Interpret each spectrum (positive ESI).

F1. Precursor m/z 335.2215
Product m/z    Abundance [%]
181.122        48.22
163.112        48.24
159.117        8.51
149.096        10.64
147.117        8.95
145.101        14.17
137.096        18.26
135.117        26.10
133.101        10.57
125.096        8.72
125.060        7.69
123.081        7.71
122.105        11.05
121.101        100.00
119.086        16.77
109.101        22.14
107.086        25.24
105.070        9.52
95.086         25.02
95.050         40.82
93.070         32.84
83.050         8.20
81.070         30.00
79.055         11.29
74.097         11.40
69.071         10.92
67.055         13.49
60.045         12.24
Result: Ion C20H31O4+, likely [M+H]+ of C20H30O4; structure open. Estimated probability 0.84. Elutes at 395 s.
Fragment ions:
- 67.055 = C5H7+
- 69.071 = C5H9+
- 79.055 = C6H7+
- 81.070 = C6H9+
- 83.050 = C5H7O+
- 93.070 = C7H9+
- 95.050 = C6H7O+
- 95.086 = C7H11+
- 105.070 = C8H9+
- 107.086 = C8H11+
- 109.101 = C8H13+
- 119.086 = C9H11+
- 123.081 = C8H11O+
- 125.060 = C7H9O2+
- 125.096 = C8H13O+
- 137.096 = C9H13O+
- 149.096 = C10H13O+
- 163.112 = C11H15O+
- 181.122 = C11H17O2+

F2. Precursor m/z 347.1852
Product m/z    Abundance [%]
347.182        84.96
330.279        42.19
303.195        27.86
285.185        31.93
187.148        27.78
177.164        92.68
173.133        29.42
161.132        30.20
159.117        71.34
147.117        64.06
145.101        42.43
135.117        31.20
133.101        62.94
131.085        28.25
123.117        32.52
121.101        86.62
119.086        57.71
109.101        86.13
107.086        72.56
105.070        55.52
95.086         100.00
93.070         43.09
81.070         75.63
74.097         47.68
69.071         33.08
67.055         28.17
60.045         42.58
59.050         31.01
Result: Mass differences fit CO2 to 303.195. Fragments with one fitting formula: 161.132 C12H17+, 119.086 C9H11+, 109.101 C8H13+, 107.086 C8H11+, 105.070 C8H9+, 95.086 C7H11+, 93.070 C7H9+, 81.070 C6H9+. No confident formula. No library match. Elutes at 396 s.

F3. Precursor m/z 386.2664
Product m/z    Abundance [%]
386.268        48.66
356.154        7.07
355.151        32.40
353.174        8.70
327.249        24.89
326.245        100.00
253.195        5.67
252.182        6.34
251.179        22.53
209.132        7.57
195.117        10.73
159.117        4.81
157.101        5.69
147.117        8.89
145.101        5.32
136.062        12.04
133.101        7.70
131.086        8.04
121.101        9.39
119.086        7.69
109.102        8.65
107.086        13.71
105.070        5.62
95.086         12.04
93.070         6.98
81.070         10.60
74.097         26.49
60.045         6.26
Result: Ion C22H37NNaO3+, likely [M+Na]+ of C22H37NO3; structure open. Estimated probability 0.88. Elutes at 397 s.
Fragment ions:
- 60.045 = C2H6NO+
- 74.097 = C4H12N+
- 81.070 = C6H9+
- 93.070 = C7H9+
- 95.086 = C7H11+
- 105.070 = C8H9+
- 107.086 = C8H11+
- 109.102 = C8H13+
- 119.086 = C9H11+
- 195.117 = C15H15+
- 209.132 = C16H17+
- 251.179 = C19H23+
- 253.195 = C19H25+
- 326.245 = C20H33NNaO+ (loss of C2H4O2)
- 386.268 = precursor

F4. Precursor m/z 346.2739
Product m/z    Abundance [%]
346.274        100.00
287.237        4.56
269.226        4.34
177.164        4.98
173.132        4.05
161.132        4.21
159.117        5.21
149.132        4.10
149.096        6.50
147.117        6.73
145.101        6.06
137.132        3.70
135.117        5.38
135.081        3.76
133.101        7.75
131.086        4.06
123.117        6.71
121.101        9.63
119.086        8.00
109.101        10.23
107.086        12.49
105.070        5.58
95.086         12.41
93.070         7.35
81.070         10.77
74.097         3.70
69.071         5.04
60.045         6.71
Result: Ion C22H36NO2+, likely [M+H]+ of C22H35NO2; structure open. Estimated probability 0.80. Elutes at 398 s.
Fragment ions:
- 60.045 = C2H6NO+
- 69.071 = C5H9+
- 74.097 = C4H12N+
- 81.070 = C6H9+
- 93.070 = C7H9+
- 95.086 = C7H11+
- 105.070 = C8H9+
- 107.086 = C8H11+
- 109.101 = C8H13+
- 119.086 = C9H11+
- 135.081 = C9H11O+
- 137.132 = C10H17+
- 149.096 = C10H13O+
- 149.132 = C11H17+
- 161.132 = C12H17+
- 177.164 = C13H21+
- 287.237 = C20H31O+ (loss of C2H5NO)
- 346.274 = precursor

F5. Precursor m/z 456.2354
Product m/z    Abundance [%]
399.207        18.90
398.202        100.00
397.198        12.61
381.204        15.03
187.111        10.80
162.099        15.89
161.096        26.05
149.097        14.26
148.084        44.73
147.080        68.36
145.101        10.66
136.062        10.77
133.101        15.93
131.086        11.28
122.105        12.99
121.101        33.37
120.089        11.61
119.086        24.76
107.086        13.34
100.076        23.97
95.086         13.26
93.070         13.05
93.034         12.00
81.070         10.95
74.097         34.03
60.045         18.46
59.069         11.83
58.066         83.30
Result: Ion formula probably C24H35NNaO6+. Another ion of the same compound would help confirm this. Estimated probability 0.75. Elutes at 399 s.
Fragment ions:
- 58.066 = C3H8N+
- 60.045 = C2H6NO+
- 74.097 = C4H12N+
- 81.070 = C6H9+
- 93.034 = C6H5O+
- 93.070 = C7H9+
- 95.086 = C7H11+
- 100.076 = C5H10NO+
- 107.086 = C8H11+
- 119.086 = C9H11+
- 147.080 = C10H11O+
- 149.097 = C10H13O+
- 161.096 = C11H13O+
- 187.111 = C13H15O+
- 381.204 = C22H30NaO4+ (loss of C2H5NO2)
- 397.198 = C22H30NaO5+ (loss of C2H5NO)

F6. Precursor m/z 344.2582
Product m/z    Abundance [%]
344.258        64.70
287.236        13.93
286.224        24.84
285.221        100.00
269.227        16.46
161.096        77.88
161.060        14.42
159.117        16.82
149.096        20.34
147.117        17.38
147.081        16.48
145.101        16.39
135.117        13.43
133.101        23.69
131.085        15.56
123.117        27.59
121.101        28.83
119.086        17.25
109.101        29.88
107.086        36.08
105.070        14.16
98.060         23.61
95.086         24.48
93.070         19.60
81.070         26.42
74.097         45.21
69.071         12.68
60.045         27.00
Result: Ion C22H34NO2+, likely [M+H]+ of C22H33NO2; structure open. Estimated probability 0.75. Elutes at 401 s.
Fragment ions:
- 60.045 = C2H6NO+
- 69.071 = C5H9+
- 74.097 = C4H12N+
- 81.070 = C6H9+
- 93.070 = C7H9+
- 95.086 = C7H11+
- 98.060 = C5H8NO+
- 105.070 = C8H9+
- 107.086 = C8H11+
- 109.101 = C8H13+
- 119.086 = C9H11+
- 147.081 = C10H11O+
- 149.096 = C10H13O+
- 161.060 = C10H9O2+
- 161.096 = C11H13O+
- 269.227 = C20H29+ (loss of C2H5NO2)
- 344.258 = precursor

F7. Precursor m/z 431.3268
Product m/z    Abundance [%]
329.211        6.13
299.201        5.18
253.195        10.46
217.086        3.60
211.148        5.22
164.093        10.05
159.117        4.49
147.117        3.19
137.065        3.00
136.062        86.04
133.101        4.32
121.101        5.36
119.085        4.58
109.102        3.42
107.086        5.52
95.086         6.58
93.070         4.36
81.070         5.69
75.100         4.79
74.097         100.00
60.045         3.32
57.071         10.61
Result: Fragments with one fitting formula: 164.093 C7H10N5+, 107.086 C8H11+, 95.086 C7H11+, 81.070 C6H9+, 74.097 C4H12N+. No confident formula. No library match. Elutes at 402 s.

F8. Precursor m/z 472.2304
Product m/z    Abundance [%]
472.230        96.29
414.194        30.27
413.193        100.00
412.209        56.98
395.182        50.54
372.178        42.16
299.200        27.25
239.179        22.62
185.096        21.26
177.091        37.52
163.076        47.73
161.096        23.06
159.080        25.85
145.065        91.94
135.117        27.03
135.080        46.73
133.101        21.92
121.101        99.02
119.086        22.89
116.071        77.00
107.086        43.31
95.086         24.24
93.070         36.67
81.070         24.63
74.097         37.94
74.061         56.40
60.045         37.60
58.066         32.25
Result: Fragments with one fitting formula: 145.065 C10H9O+, 135.080 C9H11O+, 119.086 C9H11+, 116.071 C5H10NO2+, 107.086 C8H11+, 95.086 C7H11+, 93.070 C7H9+, 81.070 C6H9+, 74.097 C4H12N+, 74.061 C3H8NO+. Tentative formulas, best first: C19H39NO10P+ (score 0.23, explains 84%); C24H35NNaO7+ (score 0.12, explains 84%). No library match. Elutes at 403 s.

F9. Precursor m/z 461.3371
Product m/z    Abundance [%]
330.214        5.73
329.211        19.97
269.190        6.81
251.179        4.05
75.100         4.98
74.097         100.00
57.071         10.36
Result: Ion formula probably C27H45N2O4+. Estimated probability 0.53. Elutes at 404 s.
Fragment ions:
- 57.071 = C4H9+
- 74.097 = C4H12N+
- 251.179 = C19H23+
- 269.190 = C19H25O+
- 329.211 = C21H29O3+

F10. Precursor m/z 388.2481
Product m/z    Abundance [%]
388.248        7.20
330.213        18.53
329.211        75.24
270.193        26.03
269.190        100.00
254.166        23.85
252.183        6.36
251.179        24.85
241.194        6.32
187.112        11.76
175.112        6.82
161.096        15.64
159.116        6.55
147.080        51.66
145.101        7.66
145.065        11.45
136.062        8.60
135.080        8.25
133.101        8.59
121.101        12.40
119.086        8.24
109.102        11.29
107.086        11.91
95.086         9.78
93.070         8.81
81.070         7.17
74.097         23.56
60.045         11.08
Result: Ion formula probably C23H34NO4+. Estimated probability 0.82. Elutes at 408 s.
Fragment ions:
- 60.045 = C2H6NO+
- 74.097 = C4H12N+
- 81.070 = C6H9+
- 93.070 = C7H9+
- 95.086 = C7H11+
- 107.086 = C8H11+
- 109.102 = C8H13+
- 119.086 = C9H11+
- 135.080 = C9H11O+
- 145.065 = C10H9O+
- 147.080 = C10H11O+
- 161.096 = C11H13O+
- 175.112 = C12H15O+
- 187.112 = C13H15O+
- 251.179 = C19H23+
- 254.166 = C18H22O+•
- 269.190 = C19H25O+
- 329.211 = C21H29O3+ (loss of C2H5NO)
- 388.248 = precursor

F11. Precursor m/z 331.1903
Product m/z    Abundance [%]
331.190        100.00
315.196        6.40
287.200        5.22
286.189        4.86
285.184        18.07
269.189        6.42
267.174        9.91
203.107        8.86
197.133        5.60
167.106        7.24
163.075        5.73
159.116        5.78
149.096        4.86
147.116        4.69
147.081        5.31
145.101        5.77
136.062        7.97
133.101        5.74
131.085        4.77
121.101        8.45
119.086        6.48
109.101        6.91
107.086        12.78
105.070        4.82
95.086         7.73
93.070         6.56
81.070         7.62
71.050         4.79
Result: Ion C20H27O4+, likely [M+H]+ of C20H26O4; structure open. Estimated probability 0.84. Elutes at 408 s.
Fragment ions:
- 71.050 = C4H7O+
- 81.070 = C6H9+
- 93.070 = C7H9+
- 95.086 = C7H11+
- 105.070 = C8H9+
- 107.086 = C8H11+
- 109.101 = C8H13+
- 119.086 = C9H11+
- 147.081 = C10H11O+
- 149.096 = C10H13O+
- 163.075 = C10H11O2+
- 167.106 = C10H15O2+
- 197.133 = C15H17+
- 203.107 = C13H15O2+
- 267.174 = C19H23O+ (loss of CH2O2 + H2O)
- 269.189 = C19H25O+ (loss of CH2O3)
- 285.184 = C19H25O2+ (loss of CH2O2)
- 331.190 = precursor

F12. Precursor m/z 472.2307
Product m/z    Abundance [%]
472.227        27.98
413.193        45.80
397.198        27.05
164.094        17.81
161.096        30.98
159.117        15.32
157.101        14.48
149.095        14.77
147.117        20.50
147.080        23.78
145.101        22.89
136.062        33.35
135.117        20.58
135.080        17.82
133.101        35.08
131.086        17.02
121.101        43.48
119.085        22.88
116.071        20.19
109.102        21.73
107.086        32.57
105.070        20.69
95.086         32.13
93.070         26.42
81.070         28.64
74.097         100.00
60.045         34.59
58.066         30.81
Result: Fragments with one fitting formula: 164.094 C7H10N5+, 147.080 C10H11O+, 135.080 C9H11O+, 119.085 C9H11+, 116.071 C5H10NO2+, 109.102 C8H13+, 107.086 C8H11+, 105.070 C8H9+, 95.086 C7H11+, 93.070 C7H9+. No confident formula. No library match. Elutes at 409 s.

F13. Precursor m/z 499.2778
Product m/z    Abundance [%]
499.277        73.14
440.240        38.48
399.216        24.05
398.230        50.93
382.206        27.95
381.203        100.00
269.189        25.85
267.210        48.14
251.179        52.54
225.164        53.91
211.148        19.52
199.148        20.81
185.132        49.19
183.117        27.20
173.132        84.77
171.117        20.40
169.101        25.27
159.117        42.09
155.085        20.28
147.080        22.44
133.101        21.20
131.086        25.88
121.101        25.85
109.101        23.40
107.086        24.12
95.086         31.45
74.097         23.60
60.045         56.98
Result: Fragments with one fitting formula: 169.101 C13H13+, 155.085 C12H11+, 109.101 C8H13+, 107.086 C8H11+, 95.086 C7H11+. No confident formula. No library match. Elutes at 409 s.

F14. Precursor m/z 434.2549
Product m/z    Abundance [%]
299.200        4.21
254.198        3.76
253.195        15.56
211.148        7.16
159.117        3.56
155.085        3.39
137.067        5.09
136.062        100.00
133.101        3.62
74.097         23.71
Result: Fragments with one fitting formula: 74.097 C4H12N+. No confident formula. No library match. Elutes at 410 s.

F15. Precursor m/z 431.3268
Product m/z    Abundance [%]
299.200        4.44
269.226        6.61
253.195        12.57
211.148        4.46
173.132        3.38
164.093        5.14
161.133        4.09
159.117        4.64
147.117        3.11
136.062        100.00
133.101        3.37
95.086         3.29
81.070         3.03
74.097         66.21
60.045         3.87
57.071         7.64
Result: Fragments with one fitting formula: 164.093 C7H10N5+. No confident formula. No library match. Elutes at 410 s.

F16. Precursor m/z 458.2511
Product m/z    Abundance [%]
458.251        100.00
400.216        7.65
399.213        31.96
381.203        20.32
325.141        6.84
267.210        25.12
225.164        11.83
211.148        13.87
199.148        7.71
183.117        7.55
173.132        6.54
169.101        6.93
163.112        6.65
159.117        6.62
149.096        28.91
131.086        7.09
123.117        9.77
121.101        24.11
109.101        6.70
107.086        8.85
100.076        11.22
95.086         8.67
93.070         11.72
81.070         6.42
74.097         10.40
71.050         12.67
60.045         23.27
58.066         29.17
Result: Fragments with one fitting formula: 169.101 C13H13+, 163.112 C11H15O+, 149.096 C10H13O+, 109.101 C8H13+, 107.086 C8H11+, 100.076 C5H10NO+, 95.086 C7H11+, 93.070 C7H9+, 81.070 C6H9+, 74.097 C4H12N+, 71.050 C4H7O+. No confident formula. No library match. Elutes at 410 s.

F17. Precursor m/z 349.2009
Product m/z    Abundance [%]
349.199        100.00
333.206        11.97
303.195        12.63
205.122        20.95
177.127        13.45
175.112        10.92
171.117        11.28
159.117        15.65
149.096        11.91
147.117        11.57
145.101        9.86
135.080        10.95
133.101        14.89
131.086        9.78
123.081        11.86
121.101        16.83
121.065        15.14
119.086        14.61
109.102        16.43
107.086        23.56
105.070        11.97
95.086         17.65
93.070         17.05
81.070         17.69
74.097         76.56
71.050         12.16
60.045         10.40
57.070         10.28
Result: Ion C20H29O5+, likely [M+H]+ of C20H28O5; structure open. Estimated probability 0.82. Elutes at 411 s.
Fragment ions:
- 57.070 = C4H9+
- 71.050 = C4H7O+
- 81.070 = C6H9+
- 93.070 = C7H9+
- 95.086 = C7H11+
- 105.070 = C8H9+
- 107.086 = C8H11+
- 109.102 = C8H13+
- 119.086 = C9H11+
- 121.065 = C8H9O+
- 123.081 = C8H11O+
- 135.080 = C9H11O+
- 149.096 = C10H13O+
- 175.112 = C12H15O+
- 177.127 = C12H17O+
- 205.122 = C13H17O2+
- 349.199 = precursor

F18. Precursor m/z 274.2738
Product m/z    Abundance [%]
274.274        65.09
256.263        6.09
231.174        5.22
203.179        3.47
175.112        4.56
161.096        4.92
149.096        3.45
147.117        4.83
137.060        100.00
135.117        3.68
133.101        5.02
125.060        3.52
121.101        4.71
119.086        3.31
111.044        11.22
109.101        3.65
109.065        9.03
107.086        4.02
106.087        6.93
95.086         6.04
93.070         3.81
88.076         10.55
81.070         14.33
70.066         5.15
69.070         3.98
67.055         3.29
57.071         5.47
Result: Ion formula C16H36NO2+; adduct and structure open. Elutes at 413 s.

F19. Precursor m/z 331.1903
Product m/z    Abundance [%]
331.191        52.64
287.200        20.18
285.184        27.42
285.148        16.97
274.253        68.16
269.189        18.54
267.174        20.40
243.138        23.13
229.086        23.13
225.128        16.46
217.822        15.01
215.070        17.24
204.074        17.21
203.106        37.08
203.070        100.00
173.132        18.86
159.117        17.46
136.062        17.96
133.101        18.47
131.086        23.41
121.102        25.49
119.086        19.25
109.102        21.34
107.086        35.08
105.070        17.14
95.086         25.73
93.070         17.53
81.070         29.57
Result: Ion C20H27O4+, likely [M+H]+ of C20H26O4; structure open. Estimated probability 0.71. Elutes at 414 s.
Fragment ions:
- 81.070 = C6H9+
- 93.070 = C7H9+
- 95.086 = C7H11+
- 105.070 = C8H9+
- 107.086 = C8H11+
- 109.102 = C8H13+
- 119.086 = C9H11+
- 203.070 = C12H11O3+
- 215.070 = C13H11O3+
- 225.128 = C16H17O+
- 229.086 = C14H13O3+
- 243.138 = C16H19O2+ (loss of C4H8O2)
- 267.174 = C19H23O+ (loss of CH2O2 + H2O)
- 285.148 = C18H21O3+ (loss of C2H6O)
- 285.184 = C19H25O2+ (loss of CH2O2)
- 331.191 = precursor

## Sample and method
Source given for the study: environmental samples
MS platform: Q Exactive HF
Preparation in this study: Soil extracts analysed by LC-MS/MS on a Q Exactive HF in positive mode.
Material: forest soil
Method: positive mode LC-MS/MS, Q Exactive HF
Setting: forest
Study: Tuebingen Forest Soil Meta-Metabolome
